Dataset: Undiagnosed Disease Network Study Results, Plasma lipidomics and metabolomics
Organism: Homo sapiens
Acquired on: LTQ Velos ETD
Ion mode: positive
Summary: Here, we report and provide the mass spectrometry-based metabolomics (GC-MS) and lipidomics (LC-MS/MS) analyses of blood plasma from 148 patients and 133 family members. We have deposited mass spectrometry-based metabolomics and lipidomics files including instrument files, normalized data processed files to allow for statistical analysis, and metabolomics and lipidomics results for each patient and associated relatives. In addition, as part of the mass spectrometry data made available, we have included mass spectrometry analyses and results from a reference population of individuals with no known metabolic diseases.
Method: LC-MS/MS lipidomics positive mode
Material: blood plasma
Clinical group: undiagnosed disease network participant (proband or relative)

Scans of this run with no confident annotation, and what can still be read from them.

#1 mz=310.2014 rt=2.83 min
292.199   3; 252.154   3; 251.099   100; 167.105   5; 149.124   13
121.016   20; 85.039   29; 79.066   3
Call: Best ion formula, uncertain: C17H28NO4+. A better scan would help confirm this. Much of the strong signal is not assigned to this ion.

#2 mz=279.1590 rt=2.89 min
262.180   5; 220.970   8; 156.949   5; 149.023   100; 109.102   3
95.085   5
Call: Likely formula C16H22O4 ([M+H]+, ion C16H23O4+). Likely class: Benzene and substituted derivatives.
Peak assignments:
149.023: C8H5O3+ loss of C8H18O
95.085: C7H11+ loss of C9H12O4
Ranked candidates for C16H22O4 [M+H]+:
Dibutyl phthalate, CCCCOC(=O)c1ccccc1C(=O)OCCCC, p=30%
Diisobutyl phthalate, CC(C)COC(=O)c1ccccc1C(=O)OCC(C)C, p=11%
MEHP, CCCCC(CC)COC(=O)c1ccccc1C(=O)O, p=8%
Octyl hydrogen phthalate, CCCCCCCCOC(=O)c1ccccc1C(=O)O, p=5%
other, p=46%

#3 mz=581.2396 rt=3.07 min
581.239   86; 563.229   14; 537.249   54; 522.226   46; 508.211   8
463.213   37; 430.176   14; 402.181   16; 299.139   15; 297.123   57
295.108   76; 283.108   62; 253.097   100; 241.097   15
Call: Likely formula C33H32N4O6 ([M+H]+, ion C33H33N4O6+). Likely class: Tetrapyrroles and derivatives.
Peak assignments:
581.239: C33H33N4O6+ (precursor)
563.229: C33H31N4O5+ loss of H2O
537.249: C32H33N4O4+ loss of CO2
508.211: C32H30NO5+ loss of CH3N3O
463.213: C29H27N4O2+ loss of C4H6O4
430.176: C25H24N3O4+ loss of C8H9NO2
402.181: C24H24N3O3+ loss of C9H9NO3
299.139: C17H19N2O3+
297.123: C17H17N2O3+
295.108: C17H15N2O3+
283.108: C16H15N2O3+
253.097: C15H13N2O2+
241.097: C14H13N2O2+
Ranked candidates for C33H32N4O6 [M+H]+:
C#CC1=C(C)C(=O)NC1=Cc1[nH]c(C=C2N=C(C=C3NC(=O)C(C=C)=C3C)C(C)=C2CCC(=O)O)c(CCC(=O)O)c1C (in silico), p=7%
C=CC1=C(C)C(=Cc2[nH]c(C=C3NC(=O)C(C=CC(=O)O)=C3C)c(C)c2C=C)N=C1C=C1NC(=O)C(CCC(=O)O)=C1C (in silico), p=3%
other, p=90%

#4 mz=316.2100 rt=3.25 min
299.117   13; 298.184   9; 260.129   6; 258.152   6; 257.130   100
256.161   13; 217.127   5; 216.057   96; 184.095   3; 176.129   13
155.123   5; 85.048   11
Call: Best ion formula, uncertain: C16H30NO5+. A better scan would help confirm this. Much of the strong signal is not assigned to this ion.

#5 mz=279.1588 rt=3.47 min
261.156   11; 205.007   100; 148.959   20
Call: Composition C16H23O4+; not identified further. A better scan would help confirm this. Much of the strong signal is not assigned to this ion.

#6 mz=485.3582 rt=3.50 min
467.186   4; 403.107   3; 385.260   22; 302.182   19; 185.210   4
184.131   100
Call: Best ion formula, uncertain: C26H49N2O6+. A better scan would help confirm this. Much of the strong signal is not assigned to this ion.

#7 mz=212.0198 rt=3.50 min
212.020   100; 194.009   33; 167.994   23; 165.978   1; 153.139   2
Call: [M+H]+ of C9H9NOS2, probably 2-(1,3-benzothiazol-2-ylsulfanyl)ethanol, OCCSc1nc2ccccc2s1. Likely class: Benzothiazoles.
Peak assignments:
212.020: C9H10NOS2+ (precursor)
194.009: C9H8NS2+ loss of H2O
167.994: C7H6NS2+ loss of C2H4O
165.978: C7H4NS2+ loss of C2H6O
Ranked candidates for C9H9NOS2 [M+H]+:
2-(1,3-benzothiazol-2-ylsulfanyl)ethanol, OCCSc1nc2ccccc2s1, p=79%
other, p=21%

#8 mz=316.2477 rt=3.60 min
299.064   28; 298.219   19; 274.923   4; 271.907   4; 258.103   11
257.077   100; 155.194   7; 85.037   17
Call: Best ion formula, uncertain: C17H34NO4+. Much of the strong signal is not assigned to this ion.

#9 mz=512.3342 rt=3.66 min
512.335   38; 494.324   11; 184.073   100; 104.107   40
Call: Tentatively the lipid LPC 16:0;O (C24H50NO8P, [M+H]+).
Peak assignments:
512.335: C24H51NO8P+ (precursor)
494.324: C24H49NO7P+ loss of H2O
184.073: C5H15NO4P+
104.107: C5H14NO+

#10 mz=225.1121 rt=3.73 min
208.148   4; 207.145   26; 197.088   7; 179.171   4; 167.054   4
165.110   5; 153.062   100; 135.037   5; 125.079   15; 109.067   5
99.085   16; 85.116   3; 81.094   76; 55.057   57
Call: Composition C12H17O4+; not identified further. A better scan would help confirm this. Much of the strong signal is not assigned to this ion.

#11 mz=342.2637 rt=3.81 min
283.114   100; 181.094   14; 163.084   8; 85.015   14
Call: Best ion formula, uncertain: C19H36NO4+. A better scan would help confirm this. Much of the strong signal is not assigned to this ion.

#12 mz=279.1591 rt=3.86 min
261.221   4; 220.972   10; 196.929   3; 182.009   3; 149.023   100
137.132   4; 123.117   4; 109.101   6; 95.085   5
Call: Likely formula C16H22O4 ([M+H]+, ion C16H23O4+). Likely class: Benzene and substituted derivatives.
Peak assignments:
149.023: C8H5O3+ loss of C8H18O
137.132: C10H17+ loss of C6H6O4
123.117: C9H15+ loss of C7H8O4
109.101: C8H13+ loss of C8H10O4
95.085: C7H11+ loss of C9H12O4
Ranked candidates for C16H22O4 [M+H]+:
Dibutyl phthalate, CCCCOC(=O)c1ccccc1C(=O)OCCCC, p=30%
Diisobutyl phthalate, CC(C)COC(=O)c1ccccc1C(=O)OCC(C)C, p=11%
MEHP, CCCCC(CC)COC(=O)c1ccccc1C(=O)O, p=8%
Octyl hydrogen phthalate, CCCCCCCCOC(=O)c1ccccc1C(=O)O, p=5%
other, p=46%

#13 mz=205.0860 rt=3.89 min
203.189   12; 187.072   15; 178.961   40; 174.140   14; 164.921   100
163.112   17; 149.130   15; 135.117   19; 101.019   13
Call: Likely inorganic or metal-containing ion.

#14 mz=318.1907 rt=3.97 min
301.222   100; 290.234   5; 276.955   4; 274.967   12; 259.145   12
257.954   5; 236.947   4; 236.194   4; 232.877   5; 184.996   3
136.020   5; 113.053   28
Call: Best ion formula, uncertain: C15H28NO6+. A better scan would help confirm this. Much of the strong signal is not assigned to this ion.

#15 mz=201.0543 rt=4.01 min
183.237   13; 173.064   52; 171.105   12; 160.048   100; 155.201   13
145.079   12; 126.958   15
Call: Best ion formula, uncertain: C12H9O3+. Possibly formed in the source. Much of the strong signal is not assigned to this ion.

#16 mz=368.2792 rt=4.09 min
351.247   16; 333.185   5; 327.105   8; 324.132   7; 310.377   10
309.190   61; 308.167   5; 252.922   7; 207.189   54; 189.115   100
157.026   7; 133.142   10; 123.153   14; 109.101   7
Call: Best ion formula, uncertain: C21H38NO4+.

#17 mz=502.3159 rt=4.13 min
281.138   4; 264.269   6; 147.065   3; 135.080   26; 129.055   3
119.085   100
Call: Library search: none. Candidate ion formulas, none certain: C29H44NO6+ (100% of fragment height). Under C29H44NO6+: peaks explained: 264.269 C18H34N+, 135.080 C9H11O+, 119.085 C9H11+.

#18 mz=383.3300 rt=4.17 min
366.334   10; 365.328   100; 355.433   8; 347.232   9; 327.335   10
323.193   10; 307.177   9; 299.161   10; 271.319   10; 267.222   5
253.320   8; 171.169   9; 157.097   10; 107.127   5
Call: Best ion formula, uncertain: C27H43O+. A better scan would help confirm this.

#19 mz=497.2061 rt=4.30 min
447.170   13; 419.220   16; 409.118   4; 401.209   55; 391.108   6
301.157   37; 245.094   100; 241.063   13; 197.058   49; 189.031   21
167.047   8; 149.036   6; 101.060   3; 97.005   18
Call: Best ion formula, uncertain: C21H39O9P2+.
Peak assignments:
447.170: C20H33O7P2+ loss of CH6O2
401.209: C20H34O6P+ loss of CH5O3P
301.157: C15H26O4P+ loss of C6H13O5P
245.094: C11H18O4P+
241.063: C11H14O4P+
197.058: C6H14O5P+
189.031: C7H10O4P+
167.047: C5H12O4P+
149.036: C5H10O3P+
97.005: CH6O3P+

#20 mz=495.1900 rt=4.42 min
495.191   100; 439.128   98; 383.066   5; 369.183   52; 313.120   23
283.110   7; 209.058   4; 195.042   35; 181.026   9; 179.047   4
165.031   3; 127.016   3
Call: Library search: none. Candidate ion formulas, none certain: C21H37O9P2+ (100% of fragment height). Top candidate: [M+H]+ of C21H36O9P2. Under C21H37O9P2+: fragments: 439.128 C17H29O9P2+, 383.066 C13H21O9P2+, 369.183 C19H30O5P+, 313.120 C15H22O5P+, 283.110 C14H20O4P+, 195.042 C6H12O5P+, 181.026 C5H10O5P+, 179.047 C6H12O4P+. Losses from the precursor: C4H8 to 439.128.

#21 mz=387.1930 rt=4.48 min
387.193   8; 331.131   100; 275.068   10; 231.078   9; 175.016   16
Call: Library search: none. Candidate ion formulas, none certain: C19H32O6P+ (100% of fragment height). Losses from the precursor: C4H8 to 331.131.

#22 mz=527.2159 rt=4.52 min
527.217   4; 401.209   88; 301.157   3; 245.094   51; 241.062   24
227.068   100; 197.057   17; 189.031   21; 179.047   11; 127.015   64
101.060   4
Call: Likely formula C22H40O10P2 ([M+H]+, ion C22H41O10P2+).
Peak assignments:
527.217: C22H41O10P2+ (precursor)
401.209: C20H34O6P+ loss of C2H7O4P
245.094: C11H18O4P+
241.062: C11H14O4P+
227.068: C7H16O6P+
197.057: C6H14O5P+
189.031: C7H10O4P+
179.047: C6H12O4P+
127.015: C2H8O4P+
101.060: C5H9O2+
Ranked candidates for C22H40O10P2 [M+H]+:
COP(=O)(OC)OCC(CO)(CO)COP(=O)(OC)Oc1ccc(C(C)(C)C)cc1C(C)(C)C (in silico), p=14%
other, p=86%

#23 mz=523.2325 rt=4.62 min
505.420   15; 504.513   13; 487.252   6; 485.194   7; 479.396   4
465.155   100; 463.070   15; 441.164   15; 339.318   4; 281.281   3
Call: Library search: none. Candidate ion formulas, none certain: C30H35O8+ (31% of fragment height).

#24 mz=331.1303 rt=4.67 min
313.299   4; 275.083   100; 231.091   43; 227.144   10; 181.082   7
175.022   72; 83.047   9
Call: Best ion formula, uncertain: C18H15N6O+. Possibly formed in the source. Much of the strong signal is not assigned to this ion.

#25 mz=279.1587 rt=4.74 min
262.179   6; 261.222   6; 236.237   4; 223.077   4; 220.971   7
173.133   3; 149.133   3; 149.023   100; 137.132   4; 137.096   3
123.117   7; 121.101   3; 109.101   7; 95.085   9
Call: Likely formula C16H22O4 ([M+H]+, ion C16H23O4+). Likely class: Benzene and substituted derivatives.
Peak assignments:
149.023: C8H5O3+ loss of C8H18O
137.132: C10H17+ loss of C6H6O4
123.117: C9H15+ loss of C7H8O4
109.101: C8H13+ loss of C8H10O4
95.085: C7H11+ loss of C9H12O4
Ranked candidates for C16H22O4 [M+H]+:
Dibutyl phthalate, CCCCOC(=O)c1ccccc1C(=O)OCCCC, p=30%
Diisobutyl phthalate, CC(C)COC(=O)c1ccccc1C(=O)OCC(C)C, p=7%
MEHP, CCCCC(CC)COC(=O)c1ccccc1C(=O)O, p=5%
other, p=58%

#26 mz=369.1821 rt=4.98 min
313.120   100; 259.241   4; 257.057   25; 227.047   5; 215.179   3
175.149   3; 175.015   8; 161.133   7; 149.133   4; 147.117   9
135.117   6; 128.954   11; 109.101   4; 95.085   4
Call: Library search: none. Candidate ion formulas, none certain: C19H30O5P+ (84% of fragment height). Losses from the precursor: C4H8 to 313.120. Low-mass fragments fit 161.133 C12H17+, 147.117 C11H15+, 135.117 C10H15+.

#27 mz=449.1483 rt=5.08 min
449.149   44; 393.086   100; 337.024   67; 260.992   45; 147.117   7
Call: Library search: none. Candidate ion formulas, none certain: C19H31O8P2+ (93% of fragment height); C24H27NaO5P+ (93% of fragment height). Losses from the precursor: C4H8 to 393.086. Low-mass fragments fit 147.117 C11H15+.

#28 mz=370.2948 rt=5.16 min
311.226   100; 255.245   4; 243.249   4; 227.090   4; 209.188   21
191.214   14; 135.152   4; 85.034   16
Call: Best ion formula, uncertain: C21H40NO4+. Much of the strong signal is not assigned to this ion.

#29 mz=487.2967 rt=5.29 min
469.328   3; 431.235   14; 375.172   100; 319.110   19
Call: [M+H]+ of C29H43O4P; best candidate, uncertain: CC(C)(C)c1cc2c(c(C(C)(C)C)c1)OP(=O)(O)Oc1c(cc(C(C)(C)C)cc1C(C)(C)C)C2. Likely class: Organic phosphoric acids and derivatives.
Peak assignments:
431.235: C25H36O4P+ loss of C4H8
375.172: C21H28O4P+ loss of C8H16
319.110: C17H20O4P+ loss of C12H24
Ranked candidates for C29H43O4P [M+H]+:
CC(C)(C)c1cc2c(c(C(C)(C)C)c1)OP(=O)(O)Oc1c(cc(C(C)(C)C)cc1C(C)(C)C)C2, p=52%
CC(C)(C)c1ccc2c(C(C)(C)C)c1Cc1c(C(C)(C)C)ccc(c1C(C)(C)C)OP(=O)(O)O2, p=4%
COP1(=O)Oc2c(cc(C(C)(C)C)cc2C(C)(C)C)-c2cc(C(C)(C)C)cc(C(C)(C)C)c2O1, p=4%
CC(C)(C)c1cc2c(c(C(C)(C)C)c1)Cc1c(cc(C(C)(C)C)cc1C(C)(C)C)OP(=O)(O)O2, p=4%
other, p=36%
